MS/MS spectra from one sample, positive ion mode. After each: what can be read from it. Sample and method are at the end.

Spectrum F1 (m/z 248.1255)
71.0862 | 3933 C5H11+
81.0705 | 3015 C6H9+
91.0548 | 3508 C7H7+
93.0704 | 3859 C7H9+
99.0809 | 4096 C6H11O+
105.0703 | 3654 C8H9+
119.0858 | 4062 C9H11+
133.1013 | 4897 C10H13+
177.0887 | 9999 C9H14NaO2+
179.0340 | 4001
Best ion formula, uncertain: C12H19NNaO3+. Another ion of the same compound would help confirm this. Confidence 0.67. tR 9.4 min.

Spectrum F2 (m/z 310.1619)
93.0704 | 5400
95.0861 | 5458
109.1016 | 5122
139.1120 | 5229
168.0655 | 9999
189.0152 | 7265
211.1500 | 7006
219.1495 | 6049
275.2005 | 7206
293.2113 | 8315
Small ions: 139.1120 C9H15O+, 109.1016 C8H13+, 95.0861 C7H11+, 93.0704 C7H9+. tR 9.4 min.

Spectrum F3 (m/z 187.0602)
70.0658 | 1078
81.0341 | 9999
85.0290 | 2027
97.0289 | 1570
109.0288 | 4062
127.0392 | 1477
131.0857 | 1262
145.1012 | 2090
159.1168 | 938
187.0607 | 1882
Mass differences fit C2H4O2 to 127.0392. Small ions: 127.0392 C6H7O3+, 109.0288 C6H5O2+, 97.0289 C5H5O2+, 85.0290 C4H5O2+, 81.0341 C5H5O+. tR 9.4 min.

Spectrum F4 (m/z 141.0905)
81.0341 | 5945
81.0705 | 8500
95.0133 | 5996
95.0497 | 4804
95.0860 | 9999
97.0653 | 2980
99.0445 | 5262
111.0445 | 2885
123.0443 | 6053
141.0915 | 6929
Mass differences fit C3H6 to 99.0445, CH2O2 to 95.0860, C2H6O to 95.0497, C2H4O2 to 81.0705. Small ions: 111.0445 C6H7O2+, 99.0445 C5H7O2+, 97.0653 C6H9O+, 95.0860 C7H11+, 95.0497 C6H7O+, 81.0705 C6H9+, 81.0341 C5H5O+. tR 9.4 min.

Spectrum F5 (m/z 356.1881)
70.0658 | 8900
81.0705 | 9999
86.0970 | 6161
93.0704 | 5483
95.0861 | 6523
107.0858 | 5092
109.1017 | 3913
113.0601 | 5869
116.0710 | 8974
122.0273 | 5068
Small ions: 116.0710 C5H10NO2+, 113.0601 C6H9O2+, 109.1017 C8H13+, 107.0858 C8H11+, 95.0861 C7H11+, 93.0704 C7H9+, 86.0970 C5H12N+, 81.0705 C6H9+. tR 9.4 min.

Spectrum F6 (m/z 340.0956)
80.0500 | 514 C5H6N+
143.0815 | 445 C6H11N2O2+
151.0865 | 468 C8H11N2O+
181.0429 | 4687 C8H9N2OS+
197.0920 | 2224 C9H13N2O3+
227.0483 | 9999 C9H11N2O3S+
262.0642 | 1033 C12H12N3O2S+
281.0826 | 521
296.1058 | 1095
340.0959 | 4704 C14H18N3O5S+ precursor
Best ion formula, uncertain: C14H18N3O5S+. Confidence 0.69. tR 9.5 min.

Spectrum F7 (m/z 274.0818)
70.0658 | 1088
88.0762 | 1896
106.0866 | 1252
161.0709 | 5963 C9H9N2O+
171.0552 | 1296 C10H7N2O+
186.0662 | 1318 C10H8N3O+
188.0818 | 7781 C10H10N3O+
214.0610 | 1161 C11H8N3O2+
232.0715 | 9999 C11H10N3O3+
256.2633 | 1125
C13H12N3O4+; most likely C13H11N3O4 as [M+H]+. No structure assigned. Confidence 0.88. tR 9.5 min.

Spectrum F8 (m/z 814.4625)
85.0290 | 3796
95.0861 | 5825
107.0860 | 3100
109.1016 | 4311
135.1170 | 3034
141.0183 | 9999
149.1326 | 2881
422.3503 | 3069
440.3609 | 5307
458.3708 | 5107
Small ions: 149.1326 C11H17+, 141.0183 C6H5O4+, 135.1170 C10H15+, 109.1016 C8H13+, 107.0860 C8H11+, 95.0861 C7H11+, 85.0290 C4H5O2+. tR 9.6 min.

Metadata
Source: Streptomyces clavuligerus
Strain: ATCC 27064
Title: Streptomyces clavuligerus Lab
Keywords: Specialized metabolites
Repository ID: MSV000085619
